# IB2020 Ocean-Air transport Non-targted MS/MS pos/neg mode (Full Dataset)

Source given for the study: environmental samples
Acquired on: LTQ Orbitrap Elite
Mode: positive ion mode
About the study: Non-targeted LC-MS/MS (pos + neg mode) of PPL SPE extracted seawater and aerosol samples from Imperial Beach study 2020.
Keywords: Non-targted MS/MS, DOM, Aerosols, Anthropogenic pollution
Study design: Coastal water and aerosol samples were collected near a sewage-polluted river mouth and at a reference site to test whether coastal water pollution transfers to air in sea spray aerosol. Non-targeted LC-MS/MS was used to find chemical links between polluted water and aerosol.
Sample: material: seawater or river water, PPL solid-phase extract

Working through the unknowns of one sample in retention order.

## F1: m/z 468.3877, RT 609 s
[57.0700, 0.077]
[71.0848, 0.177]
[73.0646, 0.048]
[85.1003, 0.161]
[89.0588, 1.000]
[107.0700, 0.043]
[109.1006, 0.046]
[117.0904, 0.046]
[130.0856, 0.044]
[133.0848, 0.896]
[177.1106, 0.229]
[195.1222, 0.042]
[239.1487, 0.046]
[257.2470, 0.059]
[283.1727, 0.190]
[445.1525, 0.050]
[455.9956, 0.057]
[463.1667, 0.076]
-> C24H54NO7+; most likely C24H50O7 as [M+NH4]+. No structure assigned. Likely class: Organooxygen compounds. Estimated probability 0.80.
Structure candidates for C24H50O7 [M+NH4]+, most likely first: Hexaethylene glycol monododecyl ether, CCCCCCCCCCCCOCCOCCOCCOCCOCCOCCO, p=0.38; CCCCCCCCCCC(C)OCCOCCOCCOCCOCCOCCO (in silico), p=0.05; something else, p=0.57
Annotated peaks: 283.1727 = C12H27O7+ (C12H27N lost); 195.1222 = C8H19O5+; 117.0904 = C6H13O2+; 109.1006 = C8H13+; 107.0700 = C4H11O3+; 85.1003 = C6H13+; 73.0646 = C4H9O+; 71.0848 = C5H11+; 57.0700 = C4H9+

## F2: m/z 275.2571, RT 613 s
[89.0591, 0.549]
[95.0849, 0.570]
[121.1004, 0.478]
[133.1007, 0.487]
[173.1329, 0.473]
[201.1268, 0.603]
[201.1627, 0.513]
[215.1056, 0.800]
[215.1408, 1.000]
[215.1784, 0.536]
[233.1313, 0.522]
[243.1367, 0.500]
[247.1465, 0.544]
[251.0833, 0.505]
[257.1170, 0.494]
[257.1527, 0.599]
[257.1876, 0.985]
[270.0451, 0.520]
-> Ion formula C16H35O3+; adduct and structure open. This scan alone may not settle the call.

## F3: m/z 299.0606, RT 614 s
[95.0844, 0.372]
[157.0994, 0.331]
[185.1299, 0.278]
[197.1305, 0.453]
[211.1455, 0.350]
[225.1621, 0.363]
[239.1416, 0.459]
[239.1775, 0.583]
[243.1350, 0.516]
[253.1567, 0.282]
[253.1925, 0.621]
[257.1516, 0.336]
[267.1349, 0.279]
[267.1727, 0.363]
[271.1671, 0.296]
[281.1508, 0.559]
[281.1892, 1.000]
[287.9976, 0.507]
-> No confident formula. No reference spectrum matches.

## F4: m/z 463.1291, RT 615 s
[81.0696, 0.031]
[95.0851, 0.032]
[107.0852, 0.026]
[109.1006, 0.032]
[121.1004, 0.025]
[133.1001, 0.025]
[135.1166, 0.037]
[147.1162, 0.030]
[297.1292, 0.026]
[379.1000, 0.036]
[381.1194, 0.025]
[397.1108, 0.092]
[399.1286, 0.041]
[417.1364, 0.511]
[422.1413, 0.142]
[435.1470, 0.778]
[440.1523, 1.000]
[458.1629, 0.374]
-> Ion formula probably C23H22F3N2O3S+. The call may need more than this one scan. Some main peaks are unassigned, so the spectrum may be mixed.

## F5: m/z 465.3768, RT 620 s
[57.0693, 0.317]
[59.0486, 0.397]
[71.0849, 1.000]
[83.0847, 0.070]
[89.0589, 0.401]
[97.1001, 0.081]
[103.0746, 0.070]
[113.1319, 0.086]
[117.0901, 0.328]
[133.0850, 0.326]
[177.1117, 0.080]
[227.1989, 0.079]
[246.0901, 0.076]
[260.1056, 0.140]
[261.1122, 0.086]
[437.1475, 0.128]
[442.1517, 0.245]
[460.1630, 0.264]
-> [M+H]+ of C25H52O7; a weak lead is CCCCCCCCCCCCCOCCOCCOCCOCCOCCOCCO or something close to it. Likely class: Organooxygen compounds. Estimated probability 0.50.
Structure candidates for C25H52O7 [M+H]+, most likely first: CCCCCCCCCCCCCOCCOCCOCCOCCOCCOCCO, p=0.20; CCCCCCCCCCCCOCC(C)OCCOCCOCCOCCOCCO (in silico), p=0.04; something else, p=0.76
Annotated peaks: 227.1989 = C14H27O2+; 117.0901 = C6H13O2+; 113.1319 = C8H17+; 103.0746 = C5H11O2+; 97.1001 = C7H13+; 83.0847 = C6H11+; 71.0849 = C5H11+; 59.0486 = C3H7O+; 57.0693 = C4H9+

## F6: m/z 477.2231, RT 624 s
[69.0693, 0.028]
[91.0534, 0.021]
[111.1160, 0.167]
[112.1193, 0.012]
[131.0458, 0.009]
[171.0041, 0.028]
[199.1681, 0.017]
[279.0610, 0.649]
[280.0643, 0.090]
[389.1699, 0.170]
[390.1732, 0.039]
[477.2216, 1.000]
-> [M+Na]+ of C27H34O6; a weak lead is CC(C)C(=O)OCC(C)(C)C(OC(=O)c1ccccc1C(=O)OCc1ccccc1)C(C)C or something close to it. Likely class: Benzene and substituted derivatives. Estimated probability 0.56.
Structure candidates for C27H34O6 [M+Na]+, most likely first: CC(C)C(=O)OCC(C)(C)C(OC(=O)c1ccccc1C(=O)OCc1ccccc1)C(C)C, p=0.56; CCCC(=O)OCC(C)(C)C(OC(=O)c1ccccc1C(=O)OCc1ccccc1)C(C)C, p=0.08; CC(C)C(=O)OC(C(C)C)C(C)(C)COC(=O)c1ccccc1C(=O)OCc1ccccc1 (in silico), p=0.03; something else, p=0.33
Annotated peaks: 477.2216 = C27H34NaO6+ precursor; 389.1699 = C23H26NaO4+ (C4H8O2 lost); 279.0610 = C15H12NaO4+ (C12H22O2 lost); 111.1160 = C8H15+; 69.0693 = C5H9+

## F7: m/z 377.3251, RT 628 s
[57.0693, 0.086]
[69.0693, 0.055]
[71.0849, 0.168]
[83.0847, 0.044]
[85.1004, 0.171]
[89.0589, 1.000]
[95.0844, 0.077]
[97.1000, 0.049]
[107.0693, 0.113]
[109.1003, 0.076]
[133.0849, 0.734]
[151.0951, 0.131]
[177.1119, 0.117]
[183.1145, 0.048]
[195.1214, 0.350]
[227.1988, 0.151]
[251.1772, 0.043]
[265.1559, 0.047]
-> [M+H]+ of C21H44O5; a weak lead is 2-[2-[2-(2-tridecoxyethoxy)ethoxy]ethoxy]ethanol, CCCCCCCCCCCCCOCCOCCOCCOCCO or something close to it. Likely class: Organooxygen compounds. Estimated probability 0.55.
Structure candidates for C21H44O5 [M+H]+, most likely first: 2-[2-[2-(2-tridecoxyethoxy)ethoxy]ethoxy]ethanol, CCCCCCCCCCCCCOCCOCCOCCOCCO, p=0.55; something else, p=0.45
Annotated peaks: 195.1214 = C8H19O5+ (C13H26 lost); 151.0951 = C6H15O4+; 109.1003 = C8H13+; 107.0693 = C4H11O3+; 97.1000 = C7H13+; 95.0844 = C7H11+; 85.1004 = C6H13+; 83.0847 = C6H11+; 71.0849 = C5H11+; 69.0693 = C5H9+; 57.0693 = C4H9+

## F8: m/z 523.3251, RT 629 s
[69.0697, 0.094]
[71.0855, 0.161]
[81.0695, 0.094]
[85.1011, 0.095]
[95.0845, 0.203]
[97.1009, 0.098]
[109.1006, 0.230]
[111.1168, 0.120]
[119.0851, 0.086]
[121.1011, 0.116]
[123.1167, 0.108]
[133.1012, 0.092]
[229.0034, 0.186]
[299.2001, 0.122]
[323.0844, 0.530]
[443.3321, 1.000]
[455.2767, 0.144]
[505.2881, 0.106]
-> Ion formula probably C29H47O8+.

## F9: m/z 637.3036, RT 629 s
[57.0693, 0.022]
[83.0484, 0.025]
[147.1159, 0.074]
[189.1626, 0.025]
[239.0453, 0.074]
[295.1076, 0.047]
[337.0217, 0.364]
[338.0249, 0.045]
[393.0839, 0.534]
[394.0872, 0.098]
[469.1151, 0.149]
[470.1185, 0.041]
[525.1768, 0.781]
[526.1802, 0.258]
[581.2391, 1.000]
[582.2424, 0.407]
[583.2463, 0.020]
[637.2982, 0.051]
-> Ion formula probably C33H51O8P2+. Estimated probability 0.58.
Structure candidates for C33H50O8P2 [M+H]+, most likely first: CC(C)(C)c1ccc(OP2(=O)OCC3(CO2)COP(=O)(Oc2ccc(C(C)(C)C)cc2C(C)(C)C)OC3)c(C(C)(C)C)c1, p=0.47; something else, p=0.53
Annotated peaks: 637.2982 = C33H51O8P2+ precursor; 581.2391 = C29H43O8P2+ (C4H8 lost); 525.1768 = C25H35O8P2+ (C8H16 lost); 469.1151 = C21H27O8P2+ (C12H24 lost); 393.0839 = C15H23O8P2+; 337.0217 = C11H15O8P2+; 295.1076 = C15H20O4P+; 239.0453 = C11H12O4P+; 147.1159 = C11H15+

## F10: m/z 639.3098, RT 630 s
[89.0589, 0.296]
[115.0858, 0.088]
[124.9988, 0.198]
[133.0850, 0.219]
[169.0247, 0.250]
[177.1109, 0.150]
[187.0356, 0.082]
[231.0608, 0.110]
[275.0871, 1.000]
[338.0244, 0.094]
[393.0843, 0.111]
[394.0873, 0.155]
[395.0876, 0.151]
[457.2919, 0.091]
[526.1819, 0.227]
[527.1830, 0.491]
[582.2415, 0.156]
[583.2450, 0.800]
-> Ion formula probably C33H51O8P2+. What was isolated is the M+2 isotope of that ion.

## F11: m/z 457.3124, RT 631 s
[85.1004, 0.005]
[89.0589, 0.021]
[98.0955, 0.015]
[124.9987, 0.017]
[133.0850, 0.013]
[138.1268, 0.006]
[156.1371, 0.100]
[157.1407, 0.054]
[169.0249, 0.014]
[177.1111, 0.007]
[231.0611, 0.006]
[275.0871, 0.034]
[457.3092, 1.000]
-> Ion formula C23H46NaO7+; adduct and structure open. This ion alone may not settle the call.

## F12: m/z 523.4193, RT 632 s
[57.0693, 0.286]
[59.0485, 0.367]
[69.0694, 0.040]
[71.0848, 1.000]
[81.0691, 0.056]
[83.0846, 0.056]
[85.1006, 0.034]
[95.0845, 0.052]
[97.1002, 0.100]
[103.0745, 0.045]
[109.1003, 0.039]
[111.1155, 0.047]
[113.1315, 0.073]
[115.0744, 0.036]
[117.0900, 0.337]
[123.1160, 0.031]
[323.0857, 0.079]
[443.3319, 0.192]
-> C28H59O8+; most likely C28H58O8 as [M+H]+. No structure assigned. Likely class: Organooxygen compounds. Estimated probability 0.72.
Annotated peaks: 117.0900 = C6H13O2+; 113.1315 = C8H17+; 111.1155 = C8H15+; 103.0745 = C5H11O2+; 97.1002 = C7H13+; 95.0845 = C7H11+; 83.0846 = C6H11+; 81.0691 = C6H9+; 71.0848 = C5H11+; 69.0694 = C5H9+; 59.0485 = C3H7O+; 57.0693 = C4H9+

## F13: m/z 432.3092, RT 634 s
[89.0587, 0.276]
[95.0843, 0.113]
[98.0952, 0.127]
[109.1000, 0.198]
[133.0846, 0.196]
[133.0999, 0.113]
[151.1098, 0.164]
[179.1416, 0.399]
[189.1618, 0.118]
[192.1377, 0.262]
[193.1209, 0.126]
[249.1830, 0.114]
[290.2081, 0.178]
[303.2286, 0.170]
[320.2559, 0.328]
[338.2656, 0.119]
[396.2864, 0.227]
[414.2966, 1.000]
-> Mass differences fit H2O to 414.2966, 2 H2O to 396.2864. By mass alone: 133.0999 C10H13+, 133.0846 C6H13O3+, 109.1000 C8H13+, 89.0587 C4H9O2+. No confident formula. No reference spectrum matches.

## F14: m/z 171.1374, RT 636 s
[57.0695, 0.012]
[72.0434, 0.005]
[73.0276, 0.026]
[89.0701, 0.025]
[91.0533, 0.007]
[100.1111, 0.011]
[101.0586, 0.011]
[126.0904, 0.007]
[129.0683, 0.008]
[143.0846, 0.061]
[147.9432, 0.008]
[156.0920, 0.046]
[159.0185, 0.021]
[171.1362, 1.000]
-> C10H19O2+; most likely C10H18O2 as [M+H]+. No structure assigned.

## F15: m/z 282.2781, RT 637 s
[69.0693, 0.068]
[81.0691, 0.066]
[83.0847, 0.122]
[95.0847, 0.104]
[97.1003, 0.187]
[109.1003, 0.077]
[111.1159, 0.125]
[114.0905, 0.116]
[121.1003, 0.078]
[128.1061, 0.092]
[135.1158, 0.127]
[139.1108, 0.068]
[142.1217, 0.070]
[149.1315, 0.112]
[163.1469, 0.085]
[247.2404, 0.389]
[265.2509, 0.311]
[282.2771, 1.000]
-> A weak lead: FA 18:1 amide, C18H35NO, [M+H]+. Estimated probability 0.53.
Annotated peaks: 282.2771 = C18H36NO+ precursor; 265.2509 = C18H33O+ (NH3 lost); 247.2404 = C18H31+ (H2O + NH3 lost); 149.1315 = C11H17+ (C7H19NO lost); 142.1217 = C8H16NO+ (C10H20 lost); 139.1108 = C9H15O+ (C9H21N lost); 135.1158 = C10H15+ (C8H21NO lost); 128.1061 = C7H14NO+ (C11H22 lost); 121.1003 = C9H13+ (C9H23NO lost); 114.0905 = C6H12NO+ (C12H24 lost); 111.1159 = C8H15+ (C10H21NO lost); 109.1003 = C8H13+ (C10H23NO lost); 97.1003 = C7H13+ (C11H23NO lost); 95.0847 = C7H11+ (C11H25NO lost); 83.0847 = C6H11+ (C12H25NO lost); 81.0691 = C6H9+; 69.0693 = C5H9+

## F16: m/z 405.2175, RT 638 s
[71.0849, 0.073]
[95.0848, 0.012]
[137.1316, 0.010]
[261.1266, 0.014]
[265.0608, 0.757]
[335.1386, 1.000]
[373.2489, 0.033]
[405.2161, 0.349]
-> C23H34O4P+; most likely C23H33O4P as [M+H]+. No structure assigned. Likely class: Organic phosphoric acids and derivatives. Estimated probability 0.86.
Structure candidates for C23H33O4P [M+H]+, most likely first: CCC(C)(C)c1ccc(OP(=O)(OC)Oc2ccc(C(C)(C)CC)cc2)cc1 (in silico), p=0.17; something else, p=0.83
Annotated peaks: 405.2161 = C23H34O4P+ precursor; 335.1386 = C18H24O4P+ (C5H10 lost); 265.0608 = C13H14O4P+ (C10H20 lost); 71.0849 = C5H11+

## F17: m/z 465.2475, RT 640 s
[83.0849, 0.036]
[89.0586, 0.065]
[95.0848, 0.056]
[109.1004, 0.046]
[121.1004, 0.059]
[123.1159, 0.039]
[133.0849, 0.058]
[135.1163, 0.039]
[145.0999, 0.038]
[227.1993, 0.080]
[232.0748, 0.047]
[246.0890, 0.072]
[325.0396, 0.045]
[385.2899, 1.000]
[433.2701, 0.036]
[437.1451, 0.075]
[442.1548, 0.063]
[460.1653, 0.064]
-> Ion formula probably C20H42NaO8S+. Estimated probability 0.68.
Annotated peaks: 385.2899 = C20H42NaO5+ (SO3 lost); 227.1993 = C14H27O2+; 133.0849 = C6H13O3+; 121.1004 = C9H13+; 109.1004 = C8H13+; 95.0848 = C7H11+; 89.0586 = C4H9O2+

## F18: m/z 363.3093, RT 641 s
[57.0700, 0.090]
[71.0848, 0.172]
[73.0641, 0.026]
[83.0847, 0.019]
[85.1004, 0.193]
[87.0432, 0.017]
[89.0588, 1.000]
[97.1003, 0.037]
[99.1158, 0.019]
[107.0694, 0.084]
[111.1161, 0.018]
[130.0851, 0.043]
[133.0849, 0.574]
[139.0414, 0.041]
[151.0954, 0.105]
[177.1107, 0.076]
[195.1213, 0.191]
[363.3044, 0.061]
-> [M+H]+ of C20H42O5; a weak lead is 3,6,9,12-Tetraoxatetracosan-1-ol, CCCCCCCCCCCCOCCOCCOCCOCCO or something close to it. Likely class: Organooxygen compounds. Estimated probability 0.66.
Structure candidates for C20H42O5 [M+H]+, most likely first: 3,6,9,12-Tetraoxatetracosan-1-ol, CCCCCCCCCCCCOCCOCCOCCOCCO, p=0.66; something else, p=0.34
Annotated peaks: 363.3044 = C20H43O5+ precursor; 195.1213 = C8H19O5+ (C12H24 lost); 151.0954 = C6H15O4+; 107.0694 = C4H11O3+; 85.1004 = C6H13+; 71.0848 = C5H11+; 57.0700 = C4H9+

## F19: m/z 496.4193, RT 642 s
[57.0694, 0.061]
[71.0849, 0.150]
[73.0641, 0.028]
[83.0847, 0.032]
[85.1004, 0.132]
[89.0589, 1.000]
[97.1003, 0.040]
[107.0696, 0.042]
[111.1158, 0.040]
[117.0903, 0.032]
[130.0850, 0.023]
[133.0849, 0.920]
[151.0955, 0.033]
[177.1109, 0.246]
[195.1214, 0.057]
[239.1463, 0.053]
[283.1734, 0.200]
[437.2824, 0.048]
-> C26H58NO7+; most likely C26H54O7 as [M+NH4]+. No structure assigned. Estimated probability 0.89.
Structure candidates for C26H54O7 [M+NH4]+, most likely first: 3,6,9,12,15,18-Hexaoxadotriacontan-1-ol, CCCCCCCCCCCCCCOCCOCCOCCOCCOCCOCCO, p=0.30; CCCCCCCCCCCCC(C)OCCOCCOCCOCCOCCOCCO (in silico), p=0.07; something else, p=0.63
Annotated peaks: 283.1734 = C12H27O7+; 239.1463 = C10H23O6+; 195.1214 = C8H19O5+; 111.1158 = C8H15+; 107.0696 = C4H11O3+; 85.1004 = C6H13+; 71.0849 = C5H11+; 57.0694 = C4H9+

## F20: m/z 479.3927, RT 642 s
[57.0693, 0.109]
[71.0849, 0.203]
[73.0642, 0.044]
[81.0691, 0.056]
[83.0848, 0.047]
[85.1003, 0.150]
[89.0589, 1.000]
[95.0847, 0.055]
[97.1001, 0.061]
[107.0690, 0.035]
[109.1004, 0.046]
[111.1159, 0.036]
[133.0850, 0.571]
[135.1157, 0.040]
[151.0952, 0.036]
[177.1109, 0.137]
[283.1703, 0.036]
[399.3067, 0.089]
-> [M+H]+ of C26H54O7; a weak lead is 3,6,9,12,15,18-Hexaoxadotriacontan-1-ol, CCCCCCCCCCCCCCOCCOCCOCCOCCOCCOCCO or something close to it. Likely class: Organooxygen compounds. Estimated probability 0.64.
Structure candidates for C26H54O7 [M+H]+, most likely first: 3,6,9,12,15,18-Hexaoxadotriacontan-1-ol, CCCCCCCCCCCCCCOCCOCCOCCOCCOCCOCCO, p=0.64; something else, p=0.36
Annotated peaks: 399.3067 = C23H43O5+ (C3H12O2 lost); 135.1157 = C10H15+; 109.1004 = C8H13+; 97.1001 = C7H13+; 95.0847 = C7H11+; 85.1003 = C6H13+; 83.0848 = C6H11+; 81.0691 = C6H9+; 73.0642 = C4H9O+; 71.0849 = C5H11+; 57.0693 = C4H9+

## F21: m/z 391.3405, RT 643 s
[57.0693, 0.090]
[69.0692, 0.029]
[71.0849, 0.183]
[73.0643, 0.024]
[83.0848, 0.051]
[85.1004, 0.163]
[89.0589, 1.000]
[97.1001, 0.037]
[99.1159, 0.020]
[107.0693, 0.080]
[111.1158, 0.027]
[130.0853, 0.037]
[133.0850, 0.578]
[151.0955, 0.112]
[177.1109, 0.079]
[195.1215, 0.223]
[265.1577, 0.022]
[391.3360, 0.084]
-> [M+H]+ of C22H46O5; a weak lead is 2-[2-[2-(2-tetradecoxyethoxy)ethoxy]ethoxy]ethanol, CCCCCCCCCCCCCCOCCOCCOCCOCCO or something close to it. Likely class: Organooxygen compounds. Estimated probability 0.64.
Structure candidates for C22H46O5 [M+H]+, most likely first: 2-[2-[2-(2-tetradecoxyethoxy)ethoxy]ethoxy]ethanol, CCCCCCCCCCCCCCOCCOCCOCCOCCO, p=0.64; something else, p=0.36
Annotated peaks: 391.3360 = C22H47O5+ precursor; 195.1215 = C8H19O5+ (C14H28 lost); 151.0955 = C6H15O4+; 107.0693 = C4H11O3+; 85.1004 = C6H13+; 83.0848 = C6H11+; 71.0849 = C5H11+; 57.0693 = C4H9+

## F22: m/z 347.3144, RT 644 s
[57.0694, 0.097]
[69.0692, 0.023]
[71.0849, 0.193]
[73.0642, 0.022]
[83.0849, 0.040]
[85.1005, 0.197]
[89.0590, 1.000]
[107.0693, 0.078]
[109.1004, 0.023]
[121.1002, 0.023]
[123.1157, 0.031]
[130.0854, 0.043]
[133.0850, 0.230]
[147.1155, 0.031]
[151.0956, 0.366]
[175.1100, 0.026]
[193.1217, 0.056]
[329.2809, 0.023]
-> Likely 2-[2-(2-tetradecoxyethoxy)ethoxy]ethanol, CCCCCCCCCCCCCCOCCOCCOCCO or a close isomer (C20H42O4, [M+H]+). Likely class: Organooxygen compounds. Estimated probability 0.70.
Structure candidates for C20H42O4 [M+H]+, most likely first: 2-[2-(2-tetradecoxyethoxy)ethoxy]ethanol, CCCCCCCCCCCCCCOCCOCCOCCO, p=0.70; something else, p=0.30
Annotated peaks: 151.0956 = C6H15O4+ (C14H28 lost); 107.0693 = C4H11O3+; 85.1005 = C6H13+; 71.0849 = C5H11+; 57.0694 = C4H9+

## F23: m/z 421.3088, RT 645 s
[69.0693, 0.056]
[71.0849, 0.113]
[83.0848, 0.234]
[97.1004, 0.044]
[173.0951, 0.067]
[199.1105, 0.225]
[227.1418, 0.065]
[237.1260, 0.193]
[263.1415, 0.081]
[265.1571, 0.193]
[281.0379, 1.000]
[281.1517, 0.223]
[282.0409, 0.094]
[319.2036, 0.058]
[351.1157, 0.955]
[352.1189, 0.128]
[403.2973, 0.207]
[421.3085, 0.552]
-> Ion formula C29H41O2+; adduct and structure open. This scan alone may not settle the call.

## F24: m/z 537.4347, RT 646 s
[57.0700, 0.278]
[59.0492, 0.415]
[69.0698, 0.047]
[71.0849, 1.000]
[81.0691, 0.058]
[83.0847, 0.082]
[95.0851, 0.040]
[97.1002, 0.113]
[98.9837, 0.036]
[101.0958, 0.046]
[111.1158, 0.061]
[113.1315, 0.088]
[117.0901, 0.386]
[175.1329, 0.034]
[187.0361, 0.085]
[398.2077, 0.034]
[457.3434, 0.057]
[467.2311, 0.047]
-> C29H61O8+; most likely C29H60O8 as [M+H]+. No structure assigned. Likely class: Organooxygen compounds. Estimated probability 0.87.
Structure candidates for C29H60O8 [M+H]+, most likely first: CCCCCCCCOCC(C)OCC(C)OCC(C)OCC(C)OCC(C)OCC(C)OCC(C)O (in silico), p=0.16; something else, p=0.84
Annotated peaks: 117.0901 = C6H13O2+; 113.1315 = C8H17+; 111.1158 = C8H15+; 101.0958 = C6H13O+; 97.1002 = C7H13+; 95.0851 = C7H11+; 83.0847 = C6H11+; 81.0691 = C6H9+; 71.0849 = C5H11+; 69.0698 = C5H9+; 59.0492 = C3H7O+; 57.0700 = C4H9+

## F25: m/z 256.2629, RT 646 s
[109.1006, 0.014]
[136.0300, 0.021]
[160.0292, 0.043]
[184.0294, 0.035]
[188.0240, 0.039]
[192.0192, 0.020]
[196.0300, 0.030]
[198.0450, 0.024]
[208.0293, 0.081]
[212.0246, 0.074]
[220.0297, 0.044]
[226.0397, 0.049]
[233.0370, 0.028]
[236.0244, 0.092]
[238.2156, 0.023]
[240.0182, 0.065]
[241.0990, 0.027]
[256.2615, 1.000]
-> Ion formula probably C16H34NO+. This scan alone may not settle the call.
